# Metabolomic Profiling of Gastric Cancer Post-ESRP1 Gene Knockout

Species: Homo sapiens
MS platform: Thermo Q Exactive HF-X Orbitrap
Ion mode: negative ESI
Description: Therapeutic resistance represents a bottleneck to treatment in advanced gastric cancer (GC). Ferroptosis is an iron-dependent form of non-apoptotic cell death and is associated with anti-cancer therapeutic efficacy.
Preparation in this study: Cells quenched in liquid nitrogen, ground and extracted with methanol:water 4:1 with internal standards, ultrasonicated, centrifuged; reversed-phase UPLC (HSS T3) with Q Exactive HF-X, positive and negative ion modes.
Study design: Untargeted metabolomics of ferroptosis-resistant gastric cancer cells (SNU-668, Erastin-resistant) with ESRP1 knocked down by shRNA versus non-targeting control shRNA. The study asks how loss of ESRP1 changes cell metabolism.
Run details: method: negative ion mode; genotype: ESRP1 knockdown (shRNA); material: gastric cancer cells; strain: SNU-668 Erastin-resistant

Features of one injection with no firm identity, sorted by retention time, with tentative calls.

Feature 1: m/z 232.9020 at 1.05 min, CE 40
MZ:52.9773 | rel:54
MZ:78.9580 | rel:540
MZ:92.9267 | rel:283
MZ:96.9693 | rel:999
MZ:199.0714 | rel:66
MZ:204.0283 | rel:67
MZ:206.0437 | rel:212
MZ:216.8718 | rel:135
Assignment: Reads as inorganic or metal-containing ion. Confidence 0.80.

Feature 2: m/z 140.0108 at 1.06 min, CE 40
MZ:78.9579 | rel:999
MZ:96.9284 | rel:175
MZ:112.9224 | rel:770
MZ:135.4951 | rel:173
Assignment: Ion C2H7NO4P-, likely [M-H]- of C2H8NO4P; structure open. Some main peaks are unassigned, so the spectrum may be mixed.

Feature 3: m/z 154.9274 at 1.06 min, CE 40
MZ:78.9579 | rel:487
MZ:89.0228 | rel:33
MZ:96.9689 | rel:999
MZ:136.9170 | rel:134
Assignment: Reads as inorganic or metal-containing ion. Confidence 0.80.

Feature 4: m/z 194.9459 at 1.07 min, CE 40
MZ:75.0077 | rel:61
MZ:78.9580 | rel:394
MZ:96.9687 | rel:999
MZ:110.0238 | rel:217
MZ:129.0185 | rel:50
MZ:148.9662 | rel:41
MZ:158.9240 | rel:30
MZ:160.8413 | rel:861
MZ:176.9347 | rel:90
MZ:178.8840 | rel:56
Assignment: Reads as inorganic or metal-containing ion. Confidence 0.80.

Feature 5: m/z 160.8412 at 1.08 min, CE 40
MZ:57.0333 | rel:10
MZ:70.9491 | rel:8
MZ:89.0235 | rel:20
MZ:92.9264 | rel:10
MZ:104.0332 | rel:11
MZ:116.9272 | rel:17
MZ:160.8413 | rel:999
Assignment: Reads as inorganic or metal-containing ion. A better scan would help confirm this. Confidence 0.78.

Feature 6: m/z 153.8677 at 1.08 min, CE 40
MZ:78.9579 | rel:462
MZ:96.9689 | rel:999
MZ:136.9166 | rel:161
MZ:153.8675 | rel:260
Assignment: Reads as inorganic or metal-containing ion. Confidence 0.80.

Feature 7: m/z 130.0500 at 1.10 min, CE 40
MZ:70.0288 | rel:44 | ann:C3H4NO- (C2H4O2 lost)
MZ:88.0393 | rel:999 | ann:C3H6NO2- (C2H2O lost)
MZ:89.0428 | rel:38
MZ:113.0344 | rel:93
MZ:114.0186 | rel:150 | ann:C4H4NO3- (CH4 lost)
MZ:115.0024 | rel:71
MZ:130.0501 | rel:111 | ann:C5H8NO3- (precursor)
Assignment: Ion C5H8NO3-, likely [M-H]- of C5H9NO3; structure open. Confidence 0.88. The spectrum may be mixed.
Possible structures for C5H9NO3 [M-H]- (probability): N-acetylalanine, CC(=O)NC(C)C(=O)O (45%); 2-(1-hydroxyethenylamino)propanoic acid, C=C(O)NC(C)C(=O)O (4%); none of these (51%)

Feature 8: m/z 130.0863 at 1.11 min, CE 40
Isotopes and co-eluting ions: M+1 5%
MZ:70.0287 | rel:27 | ann:C3H4NO- (C3H8O lost)
MZ:88.0392 | rel:649 | ann:C3H6NO2- (C3H6 lost)
MZ:113.0348 | rel:53
MZ:114.0189 | rel:92
MZ:115.0029 | rel:44
MZ:130.0863 | rel:999 | ann:C6H12NO2- (precursor)
Assignment: Ion C6H12NO2-, likely [M-H]- of C6H13NO2; structure open. Confidence 0.78.
